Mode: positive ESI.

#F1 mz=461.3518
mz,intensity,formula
216.1740,5,C15H22N+
293.2003,15,C20H25N2+
294.2037,3,
325.2265,4,C21H29N2O+
427.3102,6,C30H39N2+ loss of CH6O
428.3129,3,
429.3259,12,C30H41N2+ loss of CH4O
430.3301,4,
459.3360,21,
461.3515,100,C31H45N2O+ precursor
-> C31H45N2O+; most likely C31H44N2O as [M+H]+. No structure assigned. tR 13.5 min.

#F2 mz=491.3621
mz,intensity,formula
179.0017,4,
206.9964,4,
242.9742,4,
258.1855,6,C17H24NO+
323.2113,4,C21H27N2O+
427.3104,15,C30H39N2+ loss of C2H8O2
428.3139,6,
459.3362,39,C31H43N2O+ loss of CH4O
460.3394,13,
491.3619,100,C32H47N2O2+ precursor
-> Tentative composition C32H47N2O2+. tR 13.5 min.

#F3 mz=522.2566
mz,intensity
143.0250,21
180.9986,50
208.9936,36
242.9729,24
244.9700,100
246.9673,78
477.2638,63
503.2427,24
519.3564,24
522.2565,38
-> Tentative composition C32H33N4O3+. What was isolated is the M+1 isotope of that ion. tR 13.6 min.

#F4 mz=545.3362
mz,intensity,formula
135.1160,5,
275.1020,2,
321.2315,2,
332.1482,2,
365.2216,8,C23H29N2O2+
409.2112,61,C24H29N2O4+
410.2148,16,
411.2218,3,
529.3054,3,C33H41N2O4+ loss of CH4
545.3362,100,C34H45N2O4+ precursor
-> Tentative composition C34H45N2O4+. tR 13.6 min.

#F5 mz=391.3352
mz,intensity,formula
81.0698,7,C6H9+
95.0854,5,C7H11+
109.1008,6,C8H13+
155.0852,4,C12H11+
157.1004,46,C12H13+
158.1039,6,
159.1162,13,C12H15+
197.1316,5,C15H17+
293.2256,5,C22H29+ loss of C7H14
391.3349,100,C29H43+ precursor
-> Tentative composition C29H43+. This ion alone may not settle the call. tR 13.6 min.

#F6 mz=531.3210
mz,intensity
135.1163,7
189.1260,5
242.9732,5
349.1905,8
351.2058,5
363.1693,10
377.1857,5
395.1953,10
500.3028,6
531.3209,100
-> Unknown. tR 13.7 min.

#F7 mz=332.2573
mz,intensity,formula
121.1007,3,
126.0543,4,C6H8NO2+
185.1318,2,C14H17+
188.1435,2,C13H18N+
196.1324,17,C11H18NO2+
197.1358,2,
212.1430,2,
230.1534,5,C15H20NO+
300.2314,5,C20H30NO+ loss of CH4O
332.2571,100,C21H34NO2+ precursor
-> C21H34NO2+; most likely C21H33NO2 as [M+H]+. No structure assigned. tR 13.8 min.

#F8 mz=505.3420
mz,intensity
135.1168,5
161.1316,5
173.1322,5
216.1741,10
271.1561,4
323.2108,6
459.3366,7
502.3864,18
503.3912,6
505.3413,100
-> Losses from the precursor: CH2O2 to 459.3366. By mass alone: 173.1322 C13H17+. tR 13.9 min.

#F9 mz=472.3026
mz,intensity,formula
271.1802,4,
286.2039,3,
315.2278,2,
412.2819,22,C24H39NNaO3+ loss of C2H4O2
413.2849,5,
472.3026,100,C26H43NNaO5+ precursor
-> C26H43NNaO5+; most likely C26H43NO5 as [M+Na]+. No structure assigned. This scan alone may not settle the call. tR 14.1 min.

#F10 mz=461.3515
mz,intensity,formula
293.2004,5,C20H25N2+
294.2054,2,
295.2156,2,C20H27N2+
307.2161,2,C21H27N2+
321.2317,2,C22H29N2+
429.3254,33,C30H41N2+ loss of CH4O
430.3287,12,
431.3323,2,
459.3362,1,
461.3516,100,C31H45N2O+ precursor
-> Tentative composition C31H45N2O+. tR 14.1 min.

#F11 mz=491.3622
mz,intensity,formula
258.1837,3,
291.1849,3,C20H23N2+
323.2115,2,C21H27N2O+
333.2311,2,
427.3102,22,C30H39N2+ loss of C2H8O2
428.3138,7,
459.3362,58,C31H43N2O+ loss of CH4O
460.3390,19,
461.3427,3,
491.3621,100,C32H47N2O2+ precursor
-> Tentative composition C32H47N2O2+. tR 14.1 min.

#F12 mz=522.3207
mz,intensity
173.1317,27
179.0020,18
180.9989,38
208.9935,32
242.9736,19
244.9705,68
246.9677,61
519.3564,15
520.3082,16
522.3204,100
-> No confident match or formula. tR 14.2 min.

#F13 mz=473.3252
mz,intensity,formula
95.0855,14,C7H11+
107.0851,8,C8H11+
109.1009,7,C8H13+
121.1007,8,
135.1162,7,
149.1315,9,C11H17+
231.1370,6,C15H19O2+
329.2466,100,C22H33O2+
330.2499,23,
347.2570,31,C22H35O3+
-> Tentative composition C29H45O5+. tR 14.3 min.

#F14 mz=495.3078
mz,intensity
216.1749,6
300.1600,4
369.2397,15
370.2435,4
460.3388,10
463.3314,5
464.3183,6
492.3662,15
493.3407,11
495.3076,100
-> Tentative composition C29H44NaO5+. This ion alone may not settle the call. tR 14.3 min.

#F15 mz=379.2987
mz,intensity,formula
95.0855,29,C7H11+
107.0852,32,C8H11+
109.1011,33,C8H13+
121.1009,24,
145.1004,22,C11H13+
159.1163,22,C12H15+
161.1319,21,C12H17+
361.2892,36,C27H37+ loss of H2O
365.3194,100,
379.2981,33,C27H39O+ precursor
-> Composition C27H39O+; not identified further. This ion alone may not settle the call. tR 14.4 min.

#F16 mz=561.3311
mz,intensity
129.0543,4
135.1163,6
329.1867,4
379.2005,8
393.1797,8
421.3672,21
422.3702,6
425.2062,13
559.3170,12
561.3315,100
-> By mass alone: 129.0543 C6H9O3+. tR 14.4 min.

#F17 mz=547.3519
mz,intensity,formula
311.1747,2,
365.1857,2,
379.2004,8,C23H27N2O3+
487.3315,4,C32H43N2O2+ loss of C2H4O2
515.3256,100,C33H43N2O3+ loss of CH4O
516.3290,35,
517.3314,7,
547.3518,42,C34H47N2O4+ precursor
-> C34H47N2O4+; most likely C34H46N2O4 as [M+H]+. No structure assigned. Likely class: Prenol lipids. tR 14.4 min.

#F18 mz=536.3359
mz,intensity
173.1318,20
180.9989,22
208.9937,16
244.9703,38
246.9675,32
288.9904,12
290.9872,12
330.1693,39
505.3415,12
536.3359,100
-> By mass alone: 173.1318 C13H17+. tR 14.5 min.

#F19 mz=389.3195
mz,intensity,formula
95.0847,7,C7H11+
157.1003,38,C12H13+
159.1162,9,C12H15+
195.1159,15,C15H15+
197.1318,7,C15H17+
209.1320,13,C16H17+
211.1473,7,C16H19+
223.1481,15,C17H19+
235.1473,7,C18H19+
389.3193,100,C29H41+ precursor
-> Tentative composition C29H41+. This scan alone may not settle the call. tR 14.5 min.

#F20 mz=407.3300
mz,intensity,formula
109.1007,9,C8H13+
157.1005,18,C12H13+
183.1160,9,C14H15+
195.1160,15,C15H15+
209.1311,16,
223.1471,17,C17H19+
251.1784,9,C19H23+
389.3196,100,C29H41+ loss of H2O
390.3231,30,
407.3307,9,C29H43O+ precursor
-> Tentative composition C29H43O+. Likely class: Steroids and steroid derivatives. tR 14.5 min.

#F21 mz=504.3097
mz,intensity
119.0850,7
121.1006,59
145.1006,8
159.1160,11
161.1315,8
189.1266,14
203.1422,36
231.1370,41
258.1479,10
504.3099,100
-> By mass alone: 145.1006 C11H13+, 119.0850 C9H11+. tR 14.6 min.

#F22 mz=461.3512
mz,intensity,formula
173.1317,2,C13H17+
293.2004,6,C20H25N2+
294.2056,2,
295.2156,2,C20H27N2+
307.2163,3,C21H27N2+
321.2316,2,C22H29N2+
429.3254,41,C30H41N2+ loss of CH4O
430.3287,15,
431.3323,2,
461.3520,100,C31H45N2O+ precursor
-> Tentative composition C31H45N2O+. tR 14.7 min.

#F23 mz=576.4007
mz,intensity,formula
81.0698,6,C6H9+
95.0853,8,C7H11+
109.1009,6,C8H13+
129.0540,12,C6H9O3+
133.1005,5,C10H13+
156.0412,7,C3H11NO4P+
329.3193,4,C24H41+
421.3663,100,C27H49O3+
422.3696,30,
576.4009,25,C30H59NO7P+ precursor
-> Tentative composition C30H59NO7P+. tR 14.7 min.

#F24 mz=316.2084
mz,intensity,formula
81.0696,4,C6H9+
107.0849,10,C8H11+
121.1005,5,
124.0205,9,
125.0286,6,C6H7NS+•
126.0361,5,
138.0365,20,C7H8NS+
166.0678,6,C9H12NS+
232.1149,21,C14H18NS+ loss of C6H12
316.2083,100,C20H30NS+ precursor
-> Tentative composition C20H30NS+. tR 14.7 min.

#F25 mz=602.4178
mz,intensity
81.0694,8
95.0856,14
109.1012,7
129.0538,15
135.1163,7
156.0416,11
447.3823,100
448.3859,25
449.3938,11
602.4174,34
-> By mass alone: 109.1012 C8H13+, 95.0856 C7H11+, 81.0694 C6H9+. tR 14.9 min.

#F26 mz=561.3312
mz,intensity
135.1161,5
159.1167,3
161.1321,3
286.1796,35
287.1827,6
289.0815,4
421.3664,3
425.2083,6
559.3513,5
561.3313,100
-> By mass alone: 161.1321 C12H17+, 159.1167 C12H15+. tR 14.9 min.

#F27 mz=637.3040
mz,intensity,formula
147.1164,14,C11H15+
239.0459,7,C11H12O4P+
337.0231,48,C11H15O8P2+
393.0851,41,C15H23O8P2+
469.1160,7,C21H27O8P2+
525.1796,19,C25H35O8P2+
552.2709,9,
581.2418,30,C29H43O8P2+ loss of C4H8
582.2454,8,
637.3044,100,C33H51O8P2+ precursor
-> Tentative composition C33H51O8P2+. tR 15.0 min.
Ranked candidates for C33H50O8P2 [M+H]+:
0.47 CC(C)(C)c1ccc(OP2(=O)OCC3(CO2)COP(=O)(Oc2ccc(C(C)(C)C)cc2C(C)(C)C)OC3)c(C(C)(C)C)c1
0.53 none of these

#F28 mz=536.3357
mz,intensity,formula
97.0281,7,C5H5O2+
105.0694,12,C8H9+
135.1161,6,
173.1315,26,C13H17+
270.1478,10,C17H20NO2+
271.1549,9,C14H23O5+
272.1627,7,
298.1426,19,C18H20NO3+
504.3098,100,C32H42NO4+ loss of CH4O
505.3137,35,
-> C33H46NO5+; most likely C33H45NO5 as [M+H]+. No structure assigned. tR 15.1 min.

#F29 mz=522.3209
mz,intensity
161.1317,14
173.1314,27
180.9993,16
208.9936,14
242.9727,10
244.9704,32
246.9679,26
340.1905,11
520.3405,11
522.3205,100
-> No confident match or formula. tR 15.1 min.

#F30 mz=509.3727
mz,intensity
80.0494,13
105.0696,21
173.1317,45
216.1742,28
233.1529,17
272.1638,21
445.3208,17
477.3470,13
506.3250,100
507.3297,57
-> Losses from the precursor: CH4O to 477.3470. By mass alone: 173.1317 C13H17+, 105.0696 C8H9+, 80.0494 C5H6N+. tR 15.1 min.

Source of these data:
Organism or sample type: Dysidea (sponge)
Sample metadata: setting: Solomon Islands; material: frozen sponge tissue; method: C18 reversed phase, positive ESI, Bruker ImpactII Qq-TOF; extract: dichloromethane-methanol (1:1)
Dataset: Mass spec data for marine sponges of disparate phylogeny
